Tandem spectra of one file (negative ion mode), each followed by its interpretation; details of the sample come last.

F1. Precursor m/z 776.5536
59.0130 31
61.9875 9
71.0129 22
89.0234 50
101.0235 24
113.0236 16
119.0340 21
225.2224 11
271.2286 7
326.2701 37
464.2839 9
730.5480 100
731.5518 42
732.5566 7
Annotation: Best ion formula, uncertain: C41H78NO12-. (p = 0.64). Energy setting: 28.
Peaks:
730.5480: C40H76NO10- loss of CH2O2
326.2701: C19H36NO3-
271.2286: C16H31O3-
225.2224: C15H29O-
119.0340: C4H7O4-
113.0236: C5H5O3-
101.0235: C4H5O3-
89.0234: C3H5O3-
71.0129: C3H3O2-
59.0130: C2H3O2-

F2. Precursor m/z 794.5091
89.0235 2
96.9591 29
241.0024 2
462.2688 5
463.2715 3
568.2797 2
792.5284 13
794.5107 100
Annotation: C40H76NO12S-; most likely C40H77NO12S as [M-H]-. No structure assigned. Class: Sphingolipids. (p = 0.87). Energy setting: 28.
Peaks:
794.5107: C40H76NO12S- (precursor)
568.2797: C25H46NO11S-
241.0024: C6H9O8S-
96.9591: HO4S-
89.0235: C3H5O3-

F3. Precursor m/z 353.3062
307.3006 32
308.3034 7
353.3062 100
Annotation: Ion formula C22H41O3-; adduct and structure open. Class: Fatty Acyls. (p = 0.99). Energy setting: 28.
Peaks:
353.3062: C22H41O3- (precursor)
307.3006: C21H39O- loss of CH2O2

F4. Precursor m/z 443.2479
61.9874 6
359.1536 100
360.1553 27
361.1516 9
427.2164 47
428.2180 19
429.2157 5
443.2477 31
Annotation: Tentative formulas, best first: C24H35N4O2S- (50% of fragment height). Energy setting: 28.

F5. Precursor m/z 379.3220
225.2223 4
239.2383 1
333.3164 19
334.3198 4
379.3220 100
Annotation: Best ion formula, uncertain: C24H43O3-. (p = 0.77). Energy setting: 28.
Peaks:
379.3220: C24H43O3- (precursor)
333.3164: C23H41O- loss of CH2O2
239.2383: C16H31O-
225.2223: C15H29O-

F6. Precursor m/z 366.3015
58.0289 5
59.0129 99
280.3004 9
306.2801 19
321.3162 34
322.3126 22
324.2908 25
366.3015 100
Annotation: Losses from the precursor: C2H2O to 324.2908, CO2 to 322.3126, C2H4O2 to 306.2801. Energy setting: 28.

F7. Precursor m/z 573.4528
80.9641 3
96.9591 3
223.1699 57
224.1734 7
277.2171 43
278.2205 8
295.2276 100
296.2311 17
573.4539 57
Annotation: Best ion formula, uncertain: C36H61O5-. (p = 0.51). Energy setting: 28.
Peaks:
573.4539: C36H61O5- (precursor)
295.2276: C18H31O3-
277.2171: C18H29O2-
223.1699: C14H23O2-

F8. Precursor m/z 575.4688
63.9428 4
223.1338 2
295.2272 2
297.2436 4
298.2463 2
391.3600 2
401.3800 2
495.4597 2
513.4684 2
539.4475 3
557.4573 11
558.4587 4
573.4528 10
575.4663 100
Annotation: Losses from the precursor: 2 H2O to 539.4475. Tentative formulas, best first: C36H63O5- (60% of fragment height). If right, neutral C36H64O5, [M-H]-. Assuming C36H63O5-: fragments: 557.4573 C36H61O4-, 539.4475 C36H59O3-, 513.4684 C35H61O2-, 297.2436 C18H33O3-, 295.2272 C18H31O3-, 223.1338 C13H19O3-. Energy setting: 28.

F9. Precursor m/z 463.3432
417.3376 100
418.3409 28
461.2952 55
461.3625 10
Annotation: Best ion formula, uncertain: C28H47O5-. (p = 0.60). Energy setting: 28.
Peaks:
417.3376: C27H45O3- loss of CH2O2

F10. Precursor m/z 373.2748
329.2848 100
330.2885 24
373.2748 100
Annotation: Ion formula C24H37O3-; adduct and structure open. (p = 1.00). Energy setting: 28.
Peaks:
373.2748: C24H37O3- (precursor)
329.2848: C23H37O- loss of CO2

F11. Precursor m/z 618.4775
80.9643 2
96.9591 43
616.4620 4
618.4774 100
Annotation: Best ion formula, uncertain: C34H68NO6S-. A better scan would help confirm this. (p = 0.70). Energy setting: 28.
Peaks:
618.4774: C34H68NO6S- (precursor)
96.9591: HO4S-

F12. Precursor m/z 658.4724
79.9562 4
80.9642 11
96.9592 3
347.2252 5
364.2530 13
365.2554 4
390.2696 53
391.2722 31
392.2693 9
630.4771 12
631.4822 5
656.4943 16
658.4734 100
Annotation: Losses from the precursor: CO to 630.4771. Tentative formulas, best first: C36H70NO5P2- (63% of fragment height). Energy setting: 28.

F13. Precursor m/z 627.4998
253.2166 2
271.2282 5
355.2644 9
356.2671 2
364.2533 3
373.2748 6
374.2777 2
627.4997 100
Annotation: Tentative formulas, best first: C40H67O5- (67% of fragment height). Energy setting: 28.

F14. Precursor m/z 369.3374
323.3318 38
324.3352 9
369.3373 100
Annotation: Ion formula C23H45O3-; adduct and structure open. Class: Fatty Acyls. (p = 1.00). Energy setting: 28.
Peaks:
369.3373: C23H45O3- (precursor)
323.3318: C22H43O- loss of CH2O2

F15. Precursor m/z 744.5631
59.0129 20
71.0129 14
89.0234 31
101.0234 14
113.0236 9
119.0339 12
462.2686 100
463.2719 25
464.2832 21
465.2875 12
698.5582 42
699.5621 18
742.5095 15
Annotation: Best ion formula, uncertain: C41H78NO10-. Energy setting: 28.
